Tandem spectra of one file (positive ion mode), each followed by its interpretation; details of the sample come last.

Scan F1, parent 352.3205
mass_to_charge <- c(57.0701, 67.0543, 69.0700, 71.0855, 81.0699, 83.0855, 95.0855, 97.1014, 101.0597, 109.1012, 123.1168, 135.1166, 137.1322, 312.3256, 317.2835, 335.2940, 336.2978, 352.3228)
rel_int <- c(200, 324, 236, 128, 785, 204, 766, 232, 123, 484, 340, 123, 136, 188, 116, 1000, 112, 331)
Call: A weak lead: FA 22:3, C22H38O2, [M+NH4]+. (p = 0.50). RT = 11.2 min.
Peak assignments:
- 352.3228 precursor
- 335.2940 C22H39O2+ loss of NH3
- 317.2835 C22H37O+ loss of H2O + NH3
- 137.1322 C10H17+
- 135.1166 C10H15+
- 123.1168 C9H15+
- 109.1012 C8H13+
- 101.0597 C5H9O2+
- 97.1014 C7H13+
- 95.0855 C7H11+
- 83.0855 C6H11+
- 81.0699 C6H9+
- 71.0855 C5H11+
- 69.0700 C5H9+
- 67.0543 C5H7+
- 57.0701 C4H9+

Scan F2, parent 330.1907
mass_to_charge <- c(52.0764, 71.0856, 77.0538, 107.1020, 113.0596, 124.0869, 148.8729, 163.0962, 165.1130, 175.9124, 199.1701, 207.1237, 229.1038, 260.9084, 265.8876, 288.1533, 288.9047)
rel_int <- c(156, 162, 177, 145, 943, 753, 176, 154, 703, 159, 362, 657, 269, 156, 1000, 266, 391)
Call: Low-mass fragments fit 124.0869 C6H10N3+, 113.0596 C6H9O2+, 71.0856 C5H11+. RT = 11.1 min

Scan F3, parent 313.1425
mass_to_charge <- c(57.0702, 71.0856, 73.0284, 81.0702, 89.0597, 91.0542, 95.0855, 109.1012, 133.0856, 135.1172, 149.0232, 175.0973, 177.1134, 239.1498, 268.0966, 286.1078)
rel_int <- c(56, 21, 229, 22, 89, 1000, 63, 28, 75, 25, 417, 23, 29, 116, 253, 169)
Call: [M+H]+ of C19H20O4; a weak lead is Benzyl butyl phthalate, CCCCOC(=O)c1ccccc1C(=O)OCc1ccccc1 or something close to it. Class: Benzene and substituted derivatives. (p = 0.70). RT = 11.0 min.
Peak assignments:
- 149.0232 C8H5O3+ loss of C11H16O
- 95.0855 C7H11+
- 91.0542 C7H7+
- 73.0284 C3H5O2+
- 57.0702 C4H9+
Chance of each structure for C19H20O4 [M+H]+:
- 0.70 Benzyl butyl phthalate, CCCCOC(=O)c1ccccc1C(=O)OCc1ccccc1
- 0.30 not listed

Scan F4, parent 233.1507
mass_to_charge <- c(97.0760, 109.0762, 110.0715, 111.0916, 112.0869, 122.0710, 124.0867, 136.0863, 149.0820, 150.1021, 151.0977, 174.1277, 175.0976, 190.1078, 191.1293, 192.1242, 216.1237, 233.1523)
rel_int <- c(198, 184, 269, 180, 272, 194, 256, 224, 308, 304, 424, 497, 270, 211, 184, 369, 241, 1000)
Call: The ion is C11H17N6+. Another ion of the same compound would help confirm this. (p = 0.98). RT = 11.0 min.
Peak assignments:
- 233.1523 precursor
- 216.1237 C11H14N5+ loss of NH3
- 192.1242 C9H14N5+ loss of C2H3N
- 191.1293 C10H15N4+ loss of CH2N2
- 190.1078 C9H12N5+ loss of C2H5N
- 175.0976 C9H11N4+ loss of C2H6N2
- 151.0977 C7H11N4+ loss of C4H6N2
- 150.1021 C8H12N3+ loss of C3H5N3
- 149.0820 C7H9N4+ loss of C4H8N2
- 136.0863 C7H10N3+ loss of C4H7N3
- 124.0867 C6H10N3+ loss of C5H7N3
- 122.0710 C6H8N3+ loss of C5H9N3
- 112.0869 C5H10N3+ loss of C6H7N3
- 111.0916 C6H11N2+ loss of C5H6N4
- 110.0715 C5H8N3+ loss of C6H9N3
- 109.0762 C6H9N2+ loss of C5H8N4
- 97.0760 C5H9N2+ loss of C6H8N4

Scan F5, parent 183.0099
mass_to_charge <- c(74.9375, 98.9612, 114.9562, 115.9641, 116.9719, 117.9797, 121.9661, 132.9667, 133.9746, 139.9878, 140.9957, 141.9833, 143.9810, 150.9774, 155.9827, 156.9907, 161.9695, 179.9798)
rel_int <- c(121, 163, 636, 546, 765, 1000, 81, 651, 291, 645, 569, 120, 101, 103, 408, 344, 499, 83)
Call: Reads as inorganic or metal-containing ion. (p = 0.80). RT = 10.9 min

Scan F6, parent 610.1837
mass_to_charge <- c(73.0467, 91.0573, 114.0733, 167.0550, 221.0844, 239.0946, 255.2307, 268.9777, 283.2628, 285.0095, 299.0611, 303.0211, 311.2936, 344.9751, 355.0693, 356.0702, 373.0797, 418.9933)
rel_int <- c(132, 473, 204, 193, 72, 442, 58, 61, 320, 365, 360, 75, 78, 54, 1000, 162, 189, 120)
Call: Reads as siloxane background ion. (p = 0.95). RT = 11.0 min

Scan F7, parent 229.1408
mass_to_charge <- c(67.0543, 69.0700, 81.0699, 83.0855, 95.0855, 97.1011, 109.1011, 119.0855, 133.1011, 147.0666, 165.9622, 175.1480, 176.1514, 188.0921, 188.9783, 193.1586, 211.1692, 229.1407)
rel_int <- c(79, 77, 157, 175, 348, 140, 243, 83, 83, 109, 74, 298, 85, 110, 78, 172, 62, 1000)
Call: Not annotated. RT = 11.0 min

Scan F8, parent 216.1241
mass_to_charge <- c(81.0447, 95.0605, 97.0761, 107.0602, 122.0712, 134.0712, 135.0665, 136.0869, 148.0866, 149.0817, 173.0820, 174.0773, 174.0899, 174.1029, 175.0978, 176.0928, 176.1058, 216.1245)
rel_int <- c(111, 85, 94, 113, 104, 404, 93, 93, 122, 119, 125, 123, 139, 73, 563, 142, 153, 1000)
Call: The ion is C11H14N5+. A better scan would help confirm this. (p = 0.94). RT = 11.0 min.
Peak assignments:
- 216.1245 precursor
- 176.1058 C9H12N4+•
- 176.0928 C8H10N5+ loss of C3H4
- 175.0978 C9H11N4+ loss of C2H3N
- 174.1029 C10H12N3+ loss of CH2N2
- 174.0899 C9H10N4+•
- 174.0773 C8H8N5+ loss of C3H6
- 173.0820 C9H9N4+ loss of C2H5N
- 149.0817 C7H9N4+ loss of C4H5N
- 148.0866 C8H10N3+ loss of C3H4N2
- 136.0869 C7H10N3+ loss of C4H4N2
- 135.0665 C6H7N4+ loss of C5H7N
- 134.0712 C7H8N3+ loss of C4H6N2
- 122.0712 C6H8N3+ loss of C5H6N2
- 107.0602 C6H7N2+ loss of C5H7N3
- 97.0761 C5H9N2+ loss of C6H5N3
- 95.0605 C5H7N2+ loss of C6H7N3
- 81.0447 C4H5N2+ loss of C7H9N3

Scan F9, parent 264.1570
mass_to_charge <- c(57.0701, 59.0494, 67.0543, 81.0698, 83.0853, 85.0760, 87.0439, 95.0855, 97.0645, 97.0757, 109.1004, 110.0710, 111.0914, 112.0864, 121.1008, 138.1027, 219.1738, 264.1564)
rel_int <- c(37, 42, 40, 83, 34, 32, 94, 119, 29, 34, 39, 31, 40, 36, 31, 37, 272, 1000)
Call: Low-mass fragments fit 112.0864 C5H10N3+, 111.0914 C6H11N2+, 97.0757 C5H9N2+, 97.0645 C6H9O+, 95.0855 C7H11+, 87.0439 C4H7O2+, 85.0760 C4H9N2+, 83.0853 C6H11+, 81.0698 C6H9+, 67.0543 C5H7+, 59.0494 C3H7O+, 57.0701 C4H9+. RT = 11.0 min

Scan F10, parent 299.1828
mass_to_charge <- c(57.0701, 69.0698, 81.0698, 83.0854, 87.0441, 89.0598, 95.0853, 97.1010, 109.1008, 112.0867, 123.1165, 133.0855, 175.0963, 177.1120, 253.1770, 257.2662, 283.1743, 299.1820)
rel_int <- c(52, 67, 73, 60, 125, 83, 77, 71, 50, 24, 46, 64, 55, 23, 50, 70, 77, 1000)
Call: C14H28NaO5+; most likely C14H28O5 as [M+Na]+. No structure assigned. Another ion of the same compound would help confirm this. (p = 0.78). RT = 11.0 min.
Peak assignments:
- 299.1820 precursor
- 253.1770 C13H26NaO3+ loss of CH2O2
- 177.1120 C8H17O4+ loss of C6H11NaO
- 175.0963 C8H15O4+ loss of C6H13NaO
- 133.0855 C6H13O3+ loss of C8H15NaO2
- 123.1165 C9H15+ loss of C5H13NaO5
- 109.1008 C8H13+ loss of C6H15NaO5
- 97.1010 C7H13+
- 95.0853 C7H11+
- 89.0598 C4H9O2+
- 87.0441 C4H7O2+
- 83.0854 C6H11+
- 81.0698 C6H9+
- 69.0698 C5H9+
- 57.0701 C4H9+

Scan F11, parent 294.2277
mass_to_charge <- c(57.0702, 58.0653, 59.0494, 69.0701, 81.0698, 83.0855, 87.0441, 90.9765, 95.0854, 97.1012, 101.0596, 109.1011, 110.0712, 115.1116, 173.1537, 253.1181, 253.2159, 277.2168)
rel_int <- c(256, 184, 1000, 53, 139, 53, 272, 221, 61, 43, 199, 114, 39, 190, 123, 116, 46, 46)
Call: C14H32NO5+; most likely C14H28O5 as [M+NH4]+. No structure assigned. (p = 0.80). RT = 11.2 min.
Peak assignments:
- 173.1537 C10H21O2+ loss of C4H11NO3
- 115.1116 C7H15O+ loss of C7H17NO4
- 109.1011 C8H13+ loss of C6H19NO5
- 101.0596 C5H9O2+ loss of C9H23NO3
- 97.1012 C7H13+ loss of C7H19NO5
- 95.0854 C7H11+ loss of C7H21NO5
- 87.0441 C4H7O2+
- 83.0855 C6H11+
- 81.0698 C6H9+
- 69.0701 C5H9+
- 59.0494 C3H7O+
- 57.0702 C4H9+

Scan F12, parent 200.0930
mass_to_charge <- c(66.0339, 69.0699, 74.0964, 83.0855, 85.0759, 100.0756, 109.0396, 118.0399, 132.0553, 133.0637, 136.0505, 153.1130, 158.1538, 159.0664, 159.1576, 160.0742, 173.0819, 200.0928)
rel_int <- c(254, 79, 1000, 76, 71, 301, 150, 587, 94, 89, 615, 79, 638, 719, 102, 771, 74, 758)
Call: Best ion formula, uncertain: C10H10N5+. RT = 11.0 min

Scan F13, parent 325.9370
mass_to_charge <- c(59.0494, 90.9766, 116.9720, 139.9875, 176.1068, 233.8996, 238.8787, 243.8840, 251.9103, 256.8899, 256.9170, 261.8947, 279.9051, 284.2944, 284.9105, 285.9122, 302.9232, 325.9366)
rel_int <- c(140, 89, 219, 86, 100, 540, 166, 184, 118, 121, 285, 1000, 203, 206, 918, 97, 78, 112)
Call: Reads as inorganic or metal-containing ion. (p = 0.80). RT = 11.0 min

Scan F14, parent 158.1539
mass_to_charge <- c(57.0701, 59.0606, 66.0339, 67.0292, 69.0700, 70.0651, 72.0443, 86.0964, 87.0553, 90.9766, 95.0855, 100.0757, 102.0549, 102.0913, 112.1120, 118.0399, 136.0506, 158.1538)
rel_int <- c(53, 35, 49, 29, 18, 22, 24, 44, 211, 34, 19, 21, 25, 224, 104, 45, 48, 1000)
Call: C9H20NO+; most likely C9H19NO as [M+H]+. No structure assigned. RT = 11.0 min

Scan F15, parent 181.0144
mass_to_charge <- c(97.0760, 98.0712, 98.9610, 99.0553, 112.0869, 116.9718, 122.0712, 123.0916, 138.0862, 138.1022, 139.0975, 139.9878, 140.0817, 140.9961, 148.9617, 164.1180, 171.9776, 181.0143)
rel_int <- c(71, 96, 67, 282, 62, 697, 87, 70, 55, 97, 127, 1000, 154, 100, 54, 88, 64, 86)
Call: Reads as nickel adduct ion (NiC6H9N3+). (p = 0.73). RT = 10.9 min

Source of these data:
MS platform: Q Exactive
Study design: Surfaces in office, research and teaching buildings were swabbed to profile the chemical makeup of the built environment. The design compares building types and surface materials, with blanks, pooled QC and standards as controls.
Method: C18 positive ESI Q Exactive Plus
Run type: blank
Study: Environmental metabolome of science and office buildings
Keywords: built environment
